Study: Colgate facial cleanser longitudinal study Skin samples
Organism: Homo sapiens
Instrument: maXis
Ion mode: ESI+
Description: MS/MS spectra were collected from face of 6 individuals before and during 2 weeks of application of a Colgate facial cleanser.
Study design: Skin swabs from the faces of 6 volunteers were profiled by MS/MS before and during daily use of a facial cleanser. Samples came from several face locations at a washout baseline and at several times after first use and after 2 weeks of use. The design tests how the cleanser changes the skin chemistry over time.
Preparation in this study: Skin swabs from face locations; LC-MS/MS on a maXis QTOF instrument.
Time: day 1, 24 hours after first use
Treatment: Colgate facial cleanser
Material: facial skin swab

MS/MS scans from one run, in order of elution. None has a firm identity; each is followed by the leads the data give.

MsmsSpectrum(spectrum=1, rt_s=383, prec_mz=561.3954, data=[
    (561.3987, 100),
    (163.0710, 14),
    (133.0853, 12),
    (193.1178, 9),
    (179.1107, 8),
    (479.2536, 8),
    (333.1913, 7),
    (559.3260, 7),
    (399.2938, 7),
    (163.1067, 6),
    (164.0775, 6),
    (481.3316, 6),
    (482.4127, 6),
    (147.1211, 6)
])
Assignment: Composition C28H58NaO9+; not identified further. This ion alone may not settle the call.

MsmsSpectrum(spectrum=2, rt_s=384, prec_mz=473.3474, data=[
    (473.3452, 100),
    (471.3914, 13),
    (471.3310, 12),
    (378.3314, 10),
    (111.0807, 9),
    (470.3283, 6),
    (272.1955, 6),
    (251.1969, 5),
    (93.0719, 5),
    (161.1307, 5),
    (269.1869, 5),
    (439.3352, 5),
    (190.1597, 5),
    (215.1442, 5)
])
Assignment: Ion formula probably C26H49O7+. A better scan would help confirm this.

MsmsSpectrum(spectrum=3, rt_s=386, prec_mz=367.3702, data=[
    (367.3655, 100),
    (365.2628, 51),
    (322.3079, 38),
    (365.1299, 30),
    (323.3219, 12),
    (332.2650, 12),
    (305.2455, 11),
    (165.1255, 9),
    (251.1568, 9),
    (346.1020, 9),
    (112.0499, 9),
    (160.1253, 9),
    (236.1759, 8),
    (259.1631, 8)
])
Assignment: Ion formula probably C23H47N2O+. A better scan would help confirm this.

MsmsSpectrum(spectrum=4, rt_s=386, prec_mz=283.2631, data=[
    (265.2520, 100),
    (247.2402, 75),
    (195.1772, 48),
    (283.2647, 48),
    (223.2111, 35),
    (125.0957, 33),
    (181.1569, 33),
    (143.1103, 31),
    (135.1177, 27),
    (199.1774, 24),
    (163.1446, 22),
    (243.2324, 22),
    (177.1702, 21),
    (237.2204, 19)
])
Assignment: Composition C18H35O2+; not identified further. Some main peaks are unassigned, so the spectrum may be mixed.

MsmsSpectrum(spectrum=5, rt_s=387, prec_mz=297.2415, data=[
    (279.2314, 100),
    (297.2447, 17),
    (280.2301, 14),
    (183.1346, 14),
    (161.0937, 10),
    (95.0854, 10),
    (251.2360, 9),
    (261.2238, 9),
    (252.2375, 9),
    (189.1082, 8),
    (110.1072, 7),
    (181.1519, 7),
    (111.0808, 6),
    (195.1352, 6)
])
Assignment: Ion C18H33O3+, likely [M+H]+ of C18H32O3; structure open.
Annotated peaks: 95.0854 = C7H11+ | 111.0808 = C7H11O+ (C11H22O2 lost) | 251.2360 = C17H31O+ (CH2O2 lost) | 279.2314 = C18H31O2+ (H2O lost) | 297.2447 = C18H33O3+ (precursor)

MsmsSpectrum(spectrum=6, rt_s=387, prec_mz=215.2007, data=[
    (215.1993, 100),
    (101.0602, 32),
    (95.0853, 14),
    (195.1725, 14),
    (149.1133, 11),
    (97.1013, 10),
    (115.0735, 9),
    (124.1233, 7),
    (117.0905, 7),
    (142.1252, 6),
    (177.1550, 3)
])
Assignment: Ion C13H27O2+, likely [M+H]+ of C13H26O2; structure open.
Candidates for C13H26O2 [M+H]+, with the chance of each: Methyl laurate, CCCCCCCCCCCC(=O)OC: 0.07 | CCC(C)CCCCCCC(C)C(=O)O (in silico): 0.03 | other: 0.90
Annotated peaks: 95.0853 = C7H11+ (C6H16O2 lost) | 97.1013 = C7H13+ (C6H14O2 lost) | 101.0602 = C5H9O2+ (C8H18 lost) | 117.0905 = C6H13O2+ (C7H14 lost) | 215.1993 = C13H27O2+ (precursor)

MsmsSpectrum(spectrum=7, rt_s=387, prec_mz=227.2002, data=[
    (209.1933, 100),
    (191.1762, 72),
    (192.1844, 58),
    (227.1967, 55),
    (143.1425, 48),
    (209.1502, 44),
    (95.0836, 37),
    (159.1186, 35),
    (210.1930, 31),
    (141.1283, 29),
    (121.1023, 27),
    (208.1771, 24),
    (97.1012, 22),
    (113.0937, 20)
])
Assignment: By mass alone: 141.1283 C9H17O+, 97.1012 C7H13+.

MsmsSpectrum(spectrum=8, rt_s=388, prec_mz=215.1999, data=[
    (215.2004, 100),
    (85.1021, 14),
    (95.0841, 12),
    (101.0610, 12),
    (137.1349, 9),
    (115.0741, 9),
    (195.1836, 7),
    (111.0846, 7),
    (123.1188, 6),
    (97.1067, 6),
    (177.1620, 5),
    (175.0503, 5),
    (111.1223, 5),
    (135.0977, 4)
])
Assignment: Ion formula probably C13H27O2+.
